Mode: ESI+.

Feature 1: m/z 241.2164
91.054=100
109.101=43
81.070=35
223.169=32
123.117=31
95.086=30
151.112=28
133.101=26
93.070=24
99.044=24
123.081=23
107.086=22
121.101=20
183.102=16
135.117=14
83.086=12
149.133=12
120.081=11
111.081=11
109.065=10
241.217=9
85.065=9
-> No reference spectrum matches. Tentative formulas, best first: C15H29O2+, score 0.86. Assuming C15H29O2+: peaks explained: 123.117 C9H15+, 123.081 C8H11O+, 121.101 C9H13+, 111.081 C7H11O+, 109.101 C8H13+, 109.065 C7H9O+, 107.086 C8H11+, 99.044 C5H7O2+, 95.086 C7H11+, 93.070 C7H9+, 91.054 C7H7+, 85.065 C5H9O+, 83.086 C6H11+, 81.070 C6H9+. RT = 7.7 min

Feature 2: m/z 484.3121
229.144=100 <C12H21O4+>
229.179=48 <C13H25O3+>
89.060=35 <C4H9O2+>
133.086=22
87.044=21 <C4H7O2+>
129.091=18 <C7H13O2+>
327.203=7
149.132=6 <C11H17+>
125.096=6 <C8H13O+>
239.149=6 <C10H23O6+>
131.070=5 <C6H11O3+>
195.123=5 <C8H19O5+>
101.060=5 <C5H9O2+>
155.107=5 <C9H15O2+>
283.175=5 <C12H27O7+>
228.969=4
167.143=4 <C11H19O+>
107.086=4 <C8H11+>
81.070=4
215.127=4
211.169=4
115.075=4
-> Best ion formula, uncertain: C22H46NO10+. RT = 7.7 min

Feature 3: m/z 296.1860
234.149=100 <C14H20NO2+ loss of C2H6O2>
296.186=29 <C16H26NO4+ precursor>
214.180=22 <C12H24NO2+ loss of C4H2O2>
162.128=15 <C11H16N+>
261.185=13
87.044=11 <C4H7O2+>
134.060=9 <C8H8NO+>
89.060=6
150.128=5 <C10H16N+>
178.086=5 <C10H12NO2+>
99.044=5 <C5H7O2+>
243.175=5
279.195=4
203.143=4 <C14H19O+ loss of C2H7NO3>
163.070=4
133.065=4
279.159=4
261.150=4
107.086=3
160.112=3
141.054=3
121.101=3
-> Best ion formula, uncertain: C16H26NO4+. RT = 7.8 min

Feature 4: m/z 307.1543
217.086=100 <C13H13O3+ loss of C4H10O2>
89.060=27
145.065=25 <C10H9O+>
307.152=21 <C17H23O5+ precursor>
83.086=20 <C6H11+>
151.096=18 <C6H15O4+>
133.086=17
275.162=13
157.122=12 <C9H17O2+>
117.091=7 <C6H13O2+>
173.096=7 <C12H13O+>
117.070=6 <C9H9+>
97.101=5 <C7H13+>
95.085=4 <C7H11+>
289.179=3
81.070=3
-> Ion C17H23O5+, likely [M+H]+ of C17H22O5; structure open. RT = 7.8 min

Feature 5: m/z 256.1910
256.191=100 <C14H26NO3+ precursor>
245.175=69
238.180=50 <C14H24NO2+ loss of H2O>
144.066=43 <C6H10NO3+>
163.148=34 <C12H19+ loss of C2H7NO3>
181.159=18 <C12H21O+ loss of C2H5NO2>
221.154=18 <C14H21O2+ loss of H2O + NH3>
227.164=17 <C13H23O3+ loss of CH3N>
95.086=15 <C7H11+>
81.070=15 <C6H9+>
89.060=14
173.133=13 <C13H17+ loss of CH9NO3>
107.086=13 <C8H11+>
83.086=10 <C6H11+>
133.086=10
239.146=10
121.101=8 <C9H13+>
97.101=8 <C7H13+>
175.148=7 <C13H19+ loss of CH7NO3>
126.055=7 <C6H8NO2+>
111.081=7 <C7H11O+>
93.070=6 <C7H9+>
-> Composition C14H26NO3+; not identified further. RT = 7.8 min

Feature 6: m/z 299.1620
143.011=100 <C2H8O5P+>
98.984=95 <H4O4P+>
243.099=28 <C8H20O6P+ loss of C4H8>
199.073=24 <C6H16O5P+>
101.096=17 <C6H13O+>
83.086=15 <C6H11+>
125.000=12 <C2H6O4P+>
89.060=3
169.026=3
-> Tentatively Bis(2-butoxyethyl) hydrogen phosphate, CCCCOCCOP(=O)(O)OCCOCCCC or a related isomer (C12H27O6P, [M+H]+). Likely class: Organic phosphoric acids and derivatives. RT = 7.6 min.
Possible structures for C12H27O6P [M+H]+ (probability): Bis(2-butoxyethyl) hydrogen phosphate, CCCCOCCOP(=O)(O)OCCOCCCC, p=14%; not listed, p=86%

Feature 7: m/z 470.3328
101.060=100 <C5H9O2+>
87.044=37 <C4H7O2+>
89.060=12 <C4H9O2+>
129.091=11 <C7H13O2+>
131.070=11 <C6H11O3+>
133.086=8
117.091=5 <C6H13O2+>
283.176=4
115.075=4
219.123=4
103.075=3
453.293=3
175.097=3
-> Ion C22H48NO9+, likely [M+NH4]+ of C22H44O9; structure open. RT = 7.8 min

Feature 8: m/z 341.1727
89.060=100 <C4H9O2+>
145.122=45 <C8H17O2+>
191.083=43 <C8H16O3P+>
139.016=22 <C3H8O4P+>
243.100=20 <C8H20O6P+ loss of C6H10O>
112.076=19
341.169=10 <C14H30O7P+ precursor>
193.065=9
98.984=8 <H4O4P+>
197.057=7 <C6H14O5P+>
101.096=7 <C6H13O+>
99.080=6 <C6H11O+>
237.092=5
83.086=5 <C6H11+>
187.036=5 <C4H12O6P+>
125.000=4 <C2H6O4P+>
213.142=4
95.086=4
190.123=3
-> Best ion formula, uncertain: C14H30O7P+. RT = 7.7 min

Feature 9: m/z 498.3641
117.091=100 <C6H13O2+>
115.075=72 <C6H11O2+>
175.133=41 <C9H19O3+>
89.060=17 <C4H9O2+>
97.065=16 <C6H9O+>
133.086=13
87.044=12 <C4H7O2+>
233.175=12 <C12H25O4+>
239.149=9 <C10H23O6+>
173.117=7 <C9H17O3+>
231.160=6 <C12H23O4+>
211.189=5
210.186=5 <C13H24NO+>
101.096=4
99.081=4
240.153=3
-> Ion C24H52NO9+, likely [M+NH4]+ of C24H48O9; structure open. RT = 7.8 min

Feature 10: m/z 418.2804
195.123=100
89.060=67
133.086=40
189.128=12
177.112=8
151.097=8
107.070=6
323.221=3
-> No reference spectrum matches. Tentative formulas, best first: C21H40NO7+, score 0.82. Assuming C21H40NO7+: peaks explained: 195.123 C8H19O5+, 189.128 C13H17O+, 177.112 C8H17O4+, 151.097 C6H15O4+, 107.070 C4H11O3+, 89.060 C4H9O2+. RT = 7.8 min

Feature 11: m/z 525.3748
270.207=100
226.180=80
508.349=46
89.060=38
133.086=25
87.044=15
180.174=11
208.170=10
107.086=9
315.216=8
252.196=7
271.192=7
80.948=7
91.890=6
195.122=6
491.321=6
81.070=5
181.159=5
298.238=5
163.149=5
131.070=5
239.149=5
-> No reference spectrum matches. Tentative formulas, best first: C25H53N2O9+, score 0.70. The first would be C25H49NO9 as [M+NH4]+. Assuming C25H53N2O9+: fragments: 508.349 C25H50NO9+, 270.207 C15H28NO3+, 252.196 C15H26NO2+, 239.149 C10H23O6+, 226.180 C13H24NO2+, 208.170 C13H22NO+, 195.122 C8H19O5+, 181.159 C12H21O+, 180.174 C12H22N+, 163.149 C12H19+, 131.070 C6H11O3+, 107.086 C8H11+, 89.060 C4H9O2+, 87.044 C4H7O2+, 81.070 C6H9+. Precursor loses NH3 to 508.349. RT = 7.7 min

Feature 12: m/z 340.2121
234.149=100 <C14H20NO2+>
287.201=24
305.211=24
340.216=16 <C18H30NO5+ precursor>
305.175=15 <C18H25O4+ loss of H2O + NH3>
89.060=14
121.102=13 <C9H13+>
239.149=12
323.187=10
287.165=9 <C18H23O3+ loss of 2 H2O + NH3>
133.086=9
134.060=9 <C8H8NO+>
95.086=8 <C7H11+>
298.137=8
87.044=7 <C4H7O2+>
149.096=7 <C10H13O+>
133.101=7
277.180=6 <C17H25O3+ loss of CH5NO2>
242.074=6
308.148=6
101.060=5 <C5H9O2+>
161.096=5 <C11H13O+>
-> Best ion formula, uncertain: C18H30NO5+. RT = 7.9 min

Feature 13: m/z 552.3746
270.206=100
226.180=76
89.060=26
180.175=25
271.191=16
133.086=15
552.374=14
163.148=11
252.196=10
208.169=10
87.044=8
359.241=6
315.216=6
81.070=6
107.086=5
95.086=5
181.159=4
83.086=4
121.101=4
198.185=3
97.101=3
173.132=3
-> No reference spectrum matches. Tentative formulas, best first: C27H54NO10+, score 0.86. The first would be C27H50O10 as [M+NH4]+. Assuming C27H54NO10+: fragments: 271.191 C15H27O4+, 270.206 C15H28NO3+, 252.196 C15H26NO2+, 226.180 C13H24NO2+, 208.169 C13H22NO+, 181.159 C12H21O+, 180.175 C12H22N+, 163.148 C12H19+, 107.086 C8H11+, 95.086 C7H11+, 89.060 C4H9O2+, 87.044 C4H7O2+, 81.070 C6H9+. RT = 7.7 min

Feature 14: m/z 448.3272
89.060=100 <C4H9O2+>
210.185=99 <C13H24NO+>
133.086=75
239.149=53 <C10H23O6+>
149.060=18 <C9H9O2+>
87.044=15 <C4H7O2+>
177.113=7 <C8H17O4+>
103.075=6 <C5H11O2+>
255.195=5 <C15H27O3+>
151.097=5 <C6H15O4+>
95.086=4 <C7H11+>
195.122=3
157.065=3
131.070=3
-> Best ion formula, uncertain: C23H46NO7+. RT = 7.9 min

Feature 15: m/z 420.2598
103.076=100 <C5H11O2+>
226.181=75 <C13H24NO2+>
89.060=72 <C4H9O2+>
157.065=66 <C11H9O+>
133.086=41
87.044=33 <C4H7O2+>
147.102=25 <C7H15O3+>
159.065=19 <C7H11O4+>
270.207=18 <C15H28NO3+>
113.060=17 <C6H9O2+>
175.097=17 <C8H15O4+>
107.086=15 <C8H11+>
141.055=14 <C7H9O3+>
80.948=14
208.170=14 <C13H22NO+>
105.034=13 <C7H5O+>
133.101=13
131.086=12 <C10H11+>
211.169=12 <C13H23O2+>
99.044=12 <C5H7O2+>
135.117=12 <C10H15+>
209.116=11 <C12H17O3+>
-> Best ion formula, uncertain: C20H38NO8+. RT = 7.8 min

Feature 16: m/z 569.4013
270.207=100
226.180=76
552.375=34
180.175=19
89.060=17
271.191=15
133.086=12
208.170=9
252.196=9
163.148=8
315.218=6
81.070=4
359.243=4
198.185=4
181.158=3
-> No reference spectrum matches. Tentative formulas, best first: C27H57N2O10+, score 0.41. Precursor loses NH3 to 552.375. By mass alone: 163.148 C12H19+, 89.060 C4H9O2+. RT = 7.7 min

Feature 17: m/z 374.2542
151.097=100 <C6H15O4+>
89.060=57 <C4H9O2+>
163.075=37 <C10H11O2+>
189.127=12 <C13H17O+>
133.086=12
180.968=11
105.034=11 <C7H5O+>
159.066=4 <C7H11O4+>
87.044=4
297.016=4
165.091=3
-> Best ion formula, uncertain: C19H36NO6+. RT = 7.8 min

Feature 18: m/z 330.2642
235.169=100 <C15H23O2+ loss of C3H13NO2>
217.159=74 <C15H21O+>
159.117=73 <C12H15+>
199.148=49 <C15H19+>
173.132=47 <C13H17+>
295.191=43
121.101=40 <C9H13+>
209.153=39
253.180=38 <C15H25O3+ loss of C3H11NO>
149.096=35 <C10H13O+>
85.065=35 <C5H9O+>
109.101=35 <C8H13+>
107.086=35 <C8H11+>
95.086=35 <C7H11+>
133.101=30
123.080=29 <C8H11O+>
277.180=29
157.101=28 <C12H13+>
81.070=28 <C6H9+>
137.096=28 <C9H13O+>
93.070=27 <C7H9+>
281.175=27
-> Ion C18H36NO4+, likely [M+NH4]+ of C18H32O4; structure open. RT = 8.0 min

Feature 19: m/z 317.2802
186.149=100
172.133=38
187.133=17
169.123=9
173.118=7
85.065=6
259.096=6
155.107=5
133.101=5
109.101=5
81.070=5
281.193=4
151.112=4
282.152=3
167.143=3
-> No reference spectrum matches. Tentative formulas, best first: C17H37N2O3+, score 0.57. The first would be C17H36N2O3 as [M+H]+. Assuming C17H37N2O3+: peaks explained: 187.133 C10H19O3+, 186.149 C10H20NO2+, 173.118 C9H17O3+, 172.133 C9H18NO2+, 169.123 C10H17O2+, 155.107 C9H15O2+, 109.101 C8H13+, 85.065 C5H9O+, 81.070 C6H9+. RT = 7.9 min

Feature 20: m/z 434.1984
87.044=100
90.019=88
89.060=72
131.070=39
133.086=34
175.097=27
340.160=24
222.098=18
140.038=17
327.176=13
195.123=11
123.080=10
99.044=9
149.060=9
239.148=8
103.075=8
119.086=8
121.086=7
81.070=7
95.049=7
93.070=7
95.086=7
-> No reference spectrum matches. Formula: undetermined. By mass alone: 131.070 C6H11O3+, 123.080 C8H11O+, 121.086 C5H13O3+, 119.086 C9H11+, 103.075 C5H11O2+, 99.044 C5H7O2+, 95.086 C7H11+, 95.049 C6H7O+, 93.070 C7H9+, 89.060 C4H9O2+, 87.044 C4H7O2+, 81.070 C6H9+. RT = 7.7 min

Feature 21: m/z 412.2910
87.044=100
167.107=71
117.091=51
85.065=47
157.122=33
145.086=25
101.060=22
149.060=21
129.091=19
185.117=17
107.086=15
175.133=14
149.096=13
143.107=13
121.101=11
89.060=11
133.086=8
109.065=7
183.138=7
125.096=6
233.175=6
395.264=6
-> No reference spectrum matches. Tentative formulas, best first: C19H42NO8+, score 0.74. The first would be C19H38O8 as [M+NH4]+. Assuming C19H42NO8+: main product ions: 395.264 C19H39O8+, 233.175 C12H25O4+, 185.117 C10H17O3+, 183.138 C11H19O2+, 175.133 C9H19O3+, 167.107 C10H15O2+, 157.122 C9H17O2+, 149.096 C10H13O+, 149.060 C9H9O2+, 145.086 C7H13O3+, 143.107 C8H15O2+, 129.091 C7H13O2+, 125.096 C8H13O+, 121.101 C9H13+, 117.091 C6H13O2+, 109.065 C7H9O+, 107.086 C8H11+, 101.060 C5H9O2+, 89.060 C4H9O2+, 87.044 C4H7O2+, 85.065 C5H9O+. RT = 7.6 min

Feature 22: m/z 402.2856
151.097=100 <C6H15O4+>
191.083=52
89.060=45
235.133=16
289.180=16 <C18H25O3+>
307.191=15 <C18H27O4+ loss of C3H13NO2>
133.086=10
191.106=9 <C12H15O2+>
325.201=9 <C18H29O5+ loss of C3H11NO>
271.169=6 <C18H23O2+>
189.127=5 <C13H17O+>
85.065=5 <C5H9O+>
111.081=4
95.086=3
93.070=3
133.101=3
-> Best ion formula, uncertain: C21H40NO6+. Another ion of the same compound would help confirm this. RT = 7.8 min

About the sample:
Source given for the study: Ocean Environmental Samples
Acquired on: Q Exactive
Method: Q Exactive LC-MS
Project: 220420 PlumesBlooms EnvMetabOrbi
Accession: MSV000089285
